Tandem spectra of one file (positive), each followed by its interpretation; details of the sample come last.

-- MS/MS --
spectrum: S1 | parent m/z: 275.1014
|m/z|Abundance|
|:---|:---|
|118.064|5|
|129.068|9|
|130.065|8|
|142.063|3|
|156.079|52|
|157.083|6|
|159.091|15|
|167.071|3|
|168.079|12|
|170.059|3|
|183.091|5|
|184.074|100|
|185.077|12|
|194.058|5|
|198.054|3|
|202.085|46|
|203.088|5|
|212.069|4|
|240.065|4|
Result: Tentative formulas, best first: C14H15N2O4+ (score 0.87, explains 87%). Top candidate: [M+H]+ of C14H14N2O4. Assuming C14H15N2O4+: peaks explained: 240.065 C14H10NO3+, 212.069 C13H10NO2+, 202.085 C12H12NO2+, 194.058 C13H8NO+, 184.074 C12H10NO+, 183.091 C12H11N2+, 168.079 C12H10N+, 159.091 C10H11N2+, 156.079 C11H10N+, 130.065 C9H8N+, 129.068 C10H9+, 118.064 C8H8N+. It comes off at 186 s.

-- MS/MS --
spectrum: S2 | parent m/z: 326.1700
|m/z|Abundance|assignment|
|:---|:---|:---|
|70.065|37|C4H8N+|
|72.081|11|C4H10N+|
|84.044|7|C4H6NO+|
|91.054|12|C7H7+|
|109.066|4||
|116.069|52|C5H10NO2+|
|117.072|7||
|119.047|7||
|120.048|5||
|120.081|8||
|121.065|9|C8H9O+|
|132.099|5||
|136.075|100|C8H10NO+ (C7H14N2O4 lost)|
|138.089|5|C8H12NO+ (C7H12N2O4 lost)|
|140.068|7||
|146.056|5||
|148.074|4|C9H10NO+ (C6H14N2O4 lost)|
|150.088|5||
|155.113|7||
|161.108|5||
|169.132|29|C9H17N2O+ (C6H7NO4 lost)|
|183.091|97|C12H11N2+ (C3H13NO5 lost)|
|183.151|4||
|184.093|8||
|184.113|6||
|185.108|5||
|194.085|4||
|204.097|6||
|206.076|6|C6H12N3O5+ (C9H12 lost)|
|215.142|5||
|218.081|5|C12H12NO3+ (C3H12N2O2 lost)|
|229.154|94|C11H21N2O3+ (C4H3NO2 lost)|
|230.160|7||
|232.091|6|C8H14N3O5+ (C7H10 lost)|
|260.093|6||
|262.141|5||
Result: Likely formula C15H23N3O5 ([M+H]+, ion C15H24N3O5+). This scan alone may not settle the call. Estimated probability 0.76. It comes off at 187 s.
Structure candidates, most likely first: CC(C)C(NC(=O)C1CCC(=O)N1)C(=O)N1CCCC1C(=O)O as [M+H]+ (in silico) 0.12; Glu-Val-Pro, CC(C)C(NC(=O)C(N)CCC(=O)O)C(=O)N1CCCC1C(=O)O as [M+H-H2O]+ 0.06; not listed 0.82

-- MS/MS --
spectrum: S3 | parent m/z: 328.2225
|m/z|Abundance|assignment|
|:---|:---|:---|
|70.065|30|C4H8N+|
|86.096|9|C5H12N+|
|98.059|4||
|169.132|6|C9H17N2O+ (C7H13NO3 lost)|
|183.148|5|C10H19N2O+ (C6H11NO3 lost)|
|215.138|100|C10H19N2O3+ (C6H11NO lost)|
|216.141|11||
|229.154|50|C11H21N2O3+ (C5H9NO lost)|
|230.156|5||
Result: Tentatively CCC(C)C(NC(=O)C1CCCN1C(=O)C(N)C(C)C)C(=O)O or a related isomer (C16H29N3O4, [M+H]+). Estimated probability 0.52. It comes off at 182 s.
Structure candidates for C16H29N3O4 [M+H]+, most likely first: CCC(C)C(NC(=O)C1CCCN1C(=O)C(N)C(C)C)C(=O)O 0.32; Diprotin B, CC(C)CC(NC(=O)C1CCCN1C(=O)C(N)C(C)C)C(=O)O 0.21; Ile-Pro-Val, CCC(C)C(N)C(=O)N1CCCC1C(=O)NC(C(=O)O)C(C)C 0.04; not listed 0.43

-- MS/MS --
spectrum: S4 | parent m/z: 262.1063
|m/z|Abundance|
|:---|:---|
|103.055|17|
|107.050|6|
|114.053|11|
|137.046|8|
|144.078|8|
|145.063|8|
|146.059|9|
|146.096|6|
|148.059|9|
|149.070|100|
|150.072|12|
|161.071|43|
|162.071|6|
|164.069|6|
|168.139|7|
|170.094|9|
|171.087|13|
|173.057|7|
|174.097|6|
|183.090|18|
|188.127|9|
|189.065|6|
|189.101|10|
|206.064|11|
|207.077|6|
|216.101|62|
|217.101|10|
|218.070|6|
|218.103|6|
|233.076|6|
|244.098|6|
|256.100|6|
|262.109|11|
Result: Likely formula C14H15NO4 ([M+H]+, ion C14H16NO4+). It comes off at 224 s.

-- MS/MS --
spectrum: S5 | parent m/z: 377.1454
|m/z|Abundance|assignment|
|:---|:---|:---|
|120.078|4||
|121.064|4||
|127.038|6|C6H7O3+|
|144.081|5||
|148.076|5||
|152.078|4||
|156.077|8||
|157.086|4||
|166.084|4||
|169.079|4||
|170.079|5|C8H12NO3+|
|172.085|16|C10H10N3+|
|182.094|5|C13H12N+ (C4H9N3O6 lost)|
|185.104|4||
|188.084|4||
|194.082|4||
|195.119|4||
|198.094|4||
|200.080|8|C11H10N3O+ (C6H11NO5 lost)|
|212.108|4||
|216.077|11|C13H12O3+•|
|217.076|4||
|217.112|4||
|220.094|6|C12H14NO3+ (C5H7N3O3 lost)|
|222.119|4||
|228.103|4||
|232.108|7||
|238.106|5|C12H16NO4+ (C5H5N3O2 lost)|
|243.086|100||
|244.090|21||
|245.092|5||
|331.128|11||
|359.145|8||
|375.154|8||
|375.193|6||
|377.147|42||
Result: Likely Riboflavin, Cc1cc2nc3c(=O)[nH]c(=O)nc-3n(CC(O)C(O)C(O)CO)c2cc1C (C17H20N4O6, [M+H]+). Class: Pteridines and derivatives. Estimated probability 0.79. It comes off at 199 s.
Structure candidates for C17H20N4O6 [M+H]+, most likely first: Riboflavin, Cc1cc2nc3c(=O)[nH]c(=O)nc-3n(CC(O)C(O)C(O)CO)c2cc1C 0.79; Cc1cc2nc3[nH]c(=O)n(CC(O)C(O)C(O)CO)c(=O)c3nc2cc1C 0.06; Cc1ccc2c(nc3c(=O)[nH]c(=O)nc-3n2CC(O)C(O)C(O)CO)c1C 0.05; not listed 0.10

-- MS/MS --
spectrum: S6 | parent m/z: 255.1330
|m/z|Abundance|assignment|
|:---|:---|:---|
|70.066|26||
|84.044|48|C4H6NO+ (C8H13NO3 lost)|
|125.069|8|C6H9N2O+ (C6H10O3 lost)|
|141.052|9|C7H9O3+ (C5H10N2O lost)|
|144.101|100|C7H14NO2+ (C5H5NO2 lost)|
|145.104|6||
|180.078|5||
|181.096|44|C9H13N2O2+ (C3H6O2 lost)|
|182.098|7||
|195.090|3||
|209.090|14|C10H13N2O3+ (C2H6O lost)|
Result: Likely CCOC(=O)C1CCCN1C(=O)C1CCC(=O)N1 or a close isomer (C12H18N2O4, [M+H]+). Estimated probability 0.70. It comes off at 191 s.
Structure candidates for C12H18N2O4 [M+H]+, most likely first: CCOC(=O)C1CCCN1C(=O)C1CCC(=O)N1 0.70; not listed 0.30

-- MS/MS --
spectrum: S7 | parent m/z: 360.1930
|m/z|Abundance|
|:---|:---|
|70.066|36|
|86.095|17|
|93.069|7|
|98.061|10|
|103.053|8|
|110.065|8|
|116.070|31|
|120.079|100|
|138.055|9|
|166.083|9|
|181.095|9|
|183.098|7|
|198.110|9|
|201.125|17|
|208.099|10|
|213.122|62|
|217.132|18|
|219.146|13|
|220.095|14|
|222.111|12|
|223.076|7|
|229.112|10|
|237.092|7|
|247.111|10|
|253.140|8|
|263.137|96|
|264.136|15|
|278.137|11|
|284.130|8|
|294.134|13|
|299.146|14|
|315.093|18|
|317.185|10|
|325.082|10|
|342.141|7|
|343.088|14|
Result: Neutral losses: HNCO to 317.185. Small ions: 120.079 C8H10N+, 116.070 C5H10NO2+, 93.069 C7H9+, 86.095 C5H12N+, 70.066 C4H8N+. Tentative formulas, best first: C17H31NO5P+ (score 0.33, explains 72%); C16H30N3O4S+ (score 0.11, explains 73%). It comes off at 196 s.

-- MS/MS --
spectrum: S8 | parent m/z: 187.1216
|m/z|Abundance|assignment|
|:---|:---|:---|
|115.054|5|C9H7+ (C3H8N2 lost)|
|117.058|6||
|128.060|10||
|130.064|14|C9H8N+ (C3H7N lost)|
|141.069|4||
|142.066|4||
|143.072|94|C10H9N+•|
|144.077|16||
|154.064|16||
|155.071|31|C11H9N+•|
|156.077|3||
|157.087|4||
|158.095|100|C11H12N+ (CH3N lost)|
|159.099|11||
|168.079|17||
|169.087|5||
|170.096|42|C12H12N+ (NH3 lost)|
|171.099|4||
Result: [M+H]+ of C12H14N2; best candidate, uncertain: Tetrahydroharman, CC1NCCc2c1[nH]c1ccccc21. Estimated probability 0.63. It comes off at 183 s.
Structure candidates for C12H14N2 [M+H]+, most likely first: Tetrahydroharman, CC1NCCc2c1[nH]c1ccccc21 0.63; 1-methyl-2,3,4,5-tetrahydro-1H-pyrido[4,3-b]indole, CC1NCCc2[nH]c3ccccc3c21 0.06; not listed 0.31

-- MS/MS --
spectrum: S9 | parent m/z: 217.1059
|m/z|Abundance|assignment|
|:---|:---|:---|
|83.049|29|C5H7O+ (C5H10O4 lost)|
|95.085|3||
|99.046|8||
|101.058|17|C5H9O2+ (C5H8O3 lost)|
|111.043|69|C6H7O2+ (C4H10O3 lost)|
|113.059|28|C6H9O2+ (C4H8O3 lost)|
|127.073|16||
|129.053|5|C6H9O3+ (C4H8O2 lost)|
|137.060|4||
|137.092|4||
|155.069|100|C8H11O3+ (C2H6O2 lost)|
|156.070|7||
|173.079|39|C8H13O4+ (C2H4O lost)|
|217.104|4|C10H17O5+ precursor|
Result: [M+H]+ of C10H16O5; best candidate, uncertain: Lactone G (AA-DEG), O=C1CCCCC(=O)OCCOCCO1. Estimated probability 0.61. It comes off at 212 s.
Structure candidates for C10H16O5 [M+H]+, most likely first: Lactone G (AA-DEG), O=C1CCCCC(=O)OCCOCCO1 0.61; not listed 0.39

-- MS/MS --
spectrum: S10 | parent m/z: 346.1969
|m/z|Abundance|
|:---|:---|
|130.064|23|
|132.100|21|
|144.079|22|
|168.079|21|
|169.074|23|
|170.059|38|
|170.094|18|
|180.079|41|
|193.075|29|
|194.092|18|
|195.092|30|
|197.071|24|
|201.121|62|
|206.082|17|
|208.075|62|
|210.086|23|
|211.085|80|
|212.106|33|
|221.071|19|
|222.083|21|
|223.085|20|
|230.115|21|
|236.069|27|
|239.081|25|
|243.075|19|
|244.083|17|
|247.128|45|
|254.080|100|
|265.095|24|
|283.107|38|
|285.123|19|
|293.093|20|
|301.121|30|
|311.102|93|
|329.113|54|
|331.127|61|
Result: Likely calcium adduct ion: CaC15H34N2O2S+. Estimated probability 0.65. It comes off at 178 s.

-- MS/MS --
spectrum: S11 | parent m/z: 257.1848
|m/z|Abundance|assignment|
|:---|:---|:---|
|70.065|12|C4H8N+ (C9H17NO3 lost)|
|86.096|14|C5H12N+ (C8H13NO3 lost)|
|120.081|7|C8H10N+ (C5H15NO3 lost)|
|130.064|38|C9H8N+ (C4H17NO3 lost)|
|131.071|23|C9H9N+•|
|132.080|10|C9H10N+ (C4H15NO3 lost)|
|143.071|10|C10H9N+•|
|144.080|60|C10H10N+ (C3H15NO3 lost)|
|144.100|100|C7H14NO2+ (C6H11NO lost)|
|145.103|12||
|146.059|21||
|154.064|7||
|155.072|8||
|156.080|8||
|157.086|11|C8H13O3+ (C5H12N2 lost)|
|158.094|7|C11H12N+ (C2H13NO3 lost)|
|167.070|20||
|168.081|24||
|169.087|33||
|170.094|38||
|171.103|39|C12H13N+•|
|172.111|7|C12H14N+ (CH11NO3 lost)|
|180.080|9||
|181.087|25||
|182.095|77||
|183.102|13||
|184.110|19||
|185.119|11|C13H15N+•|
|186.126|94|C13H16N+ (H9NO3 lost)|
|187.128|8||
|188.069|10||
|196.110|55||
|198.126|8||
|200.105|10||
|224.104|12||
|242.116|45||
Result: Likely formula C13H24N2O3 ([M+H]+, ion C13H25N2O3+). This scan alone may not settle the call. Estimated probability 0.92. It comes off at 219 s.
Structure candidates for C13H24N2O3 [M+H]+, most likely first: CC(C)CC(NC(C)C(=O)N1CCCC1)C(=O)O 0.37; not listed 0.63

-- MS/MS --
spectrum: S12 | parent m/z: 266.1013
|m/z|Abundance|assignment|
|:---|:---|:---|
|101.022|8|C4H5O3+ (C9H11NO2 lost)|
|103.054|15|C8H7+ (C5H9NO5 lost)|
|120.080|100|C8H10N+ (C5H6O5 lost)|
|121.083|7||
|131.048|5|C9H7O+ (C4H9NO4 lost)|
|156.079|4||
|166.085|4||
|174.090|6|C11H12NO+ (C2H4O4 lost)|
|184.075|6|C12H10NO+ (CH6O4 lost)|
|202.084|17|C12H12NO2+ (CH2O2 + H2O lost)|
Result: [M+H]+ of C13H15NO5; best candidate, uncertain: N-succinyl-phenylalanine, O=C(O)CCC(=O)NC(Cc1ccccc1)C(=O)O. Class: Carboxylic acids and derivatives. Estimated probability 0.70. It comes off at 210 s.
Structure candidates for C13H15NO5 [M+H]+, most likely first: N-succinyl-phenylalanine, O=C(O)CCC(=O)NC(Cc1ccccc1)C(=O)O 0.70; not listed 0.30

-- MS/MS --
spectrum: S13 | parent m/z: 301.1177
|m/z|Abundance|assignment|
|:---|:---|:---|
|130.063|3||
|140.106|9||
|142.120|6||
|144.078|5||
|165.104|3||
|167.060|30|C11H7N2+ (C5H10O4 lost)|
|168.064|3||
|169.073|11|C8H11NO3+•|
|183.054|5|C11H7N2O+ (C5H10O3 lost)|
|185.070|40|C11H9N2O+ (C5H8O3 lost)|
|186.073|9||
|193.076|7||
|195.055|5|C12H7N2O+ (C4H10O3 lost)|
|207.090|4|C14H11N2+ (C2H6O4 lost)|
|208.099|5||
|211.085|85|C13H11N2O+ (C3H6O3 lost)|
|212.088|18||
|213.065|10|C12H9N2O2+ (C4H8O2 lost)|
|213.103|7||
|222.079|15||
|223.085|10|C14H11N2O+ (C2H6O3 lost)|
|235.085|19|C15H11N2O+ (CH6O3 lost)|
|236.091|12|C12H14NO4+ (C4H3N lost)|
|237.100|8|C15H13N2O+ (CH2O2 + H2O lost)|
|239.080|47|C14H11N2O2+ (C2H6O2 lost)|
|240.083|6||
|241.094|7|C14H13N2O2+ (C2H4O2 lost)|
|247.086|19|C16H11N2O+ (3 H2O lost)|
|265.095|13|C16H13N2O2+ (2 H2O lost)|
|266.098|4||
|283.107|100|C16H15N2O3+ (H2O lost)|
|284.113|11||
|285.123|18||
|301.115|4|C16H17N2O4+ precursor|
Result: [M+H]+ of C16H16N2O4; best candidate, uncertain: 3,4,5-trihydroxy-1-(9H-pyrido[3,4-b]indol-1-yl)pentan-1-one, O=C(CC(O)C(O)CO)c1nccc2c1[nH]c1ccccc12. Estimated probability 0.52. It comes off at 194 s.
Structure candidates for C16H16N2O4 [M+H]+, most likely first: 3,4,5-trihydroxy-1-(9H-pyrido[3,4-b]indol-1-yl)pentan-1-one, O=C(CC(O)C(O)CO)c1nccc2c1[nH]c1ccccc12 0.52; not listed 0.48

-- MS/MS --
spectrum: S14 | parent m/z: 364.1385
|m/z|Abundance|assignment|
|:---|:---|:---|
|111.043|3||
|120.043|12|C7H6NO+|
|141.052|5||
|205.048|15|C11H9O4+ (C7H13NO3 lost)|
|206.080|33|C11H12NO3+ (C7H10O4 lost)|
|207.084|3||
|224.090|100|C11H14NO4+ (C7H8O3 lost)|
|225.093|10||
Result: Tentative composition C18H22NO7+. Estimated probability 0.73. It comes off at 186 s.

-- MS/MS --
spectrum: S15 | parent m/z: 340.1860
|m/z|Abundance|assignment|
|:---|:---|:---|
|70.065|30|C4H8N+|
|84.044|20|C4H6NO+|
|86.097|44|C5H12N+|
|110.061|4||
|116.070|15|C5H10NO2+|
|124.076|4||
|135.079|4|C9H11O+|
|136.074|5|C8H10NO+|
|144.074|4||
|150.085|4|C4H12N3O3+ (C12H14O2 lost)|
|152.070|7|C8H10NO2+ (C8H16N2O3 lost)|
|156.067|5||
|156.097|4||
|164.109|8||
|166.086|4|C9H12NO2+ (C7H14N2O3 lost)|
|180.099|5||
|181.095|100|C9H13N2O2+ (C7H13NO3 lost)|
|182.112|15|C5H16N3O4+ (C11H10O lost)|
|189.068|3||
|192.096|5|C6H14N3O4+ (C10H12O lost)|
|194.081|4||
|199.179|15|C11H23N2O+ (C5H3NO4 lost)|
|200.092|4||
|209.066|4||
|209.091|27|C10H13N2O3+ (C6H13NO2 lost)|
|210.090|7|C14H12NO+ (C2H14N2O4 lost)|
|211.143|5|C11H19N2O2+ (C5H7NO3 lost)|
|216.087|4||
|218.121|4||
|220.093|5||
|222.104|4||
|229.153|19|C11H21N2O3+ (C5H5NO2 lost)|
|250.139|5|C9H20N3O5+ (C7H6 lost)|
|278.132|4||
|279.165|5||
|338.182|4||
Result: Likely formula C16H25N3O5 ([M+H]+, ion C16H26N3O5+). Estimated probability 0.88. It comes off at 201 s.
Structure candidates for C16H25N3O5 [M+H]+, most likely first: CCC(C)C(NC(=O)C1CCCN1C(=O)C1CCC(=O)N1)C(=O)O (in silico) 0.06; CC(C)CC(NC(=O)C1CCCN1C(=O)C1CCC(=O)N1)C(=O)O (in silico) 0.04; not listed 0.90

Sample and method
Source given for the study: food metagenome
Instrument: maXis
Setting: liquid
Extract: ethanol-water (9:1)
Material: Soy_sauce
Food category: food_source_plant
Method: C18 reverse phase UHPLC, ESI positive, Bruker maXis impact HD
Project: GFOP - Food - Beverage - Data set 1
Accession: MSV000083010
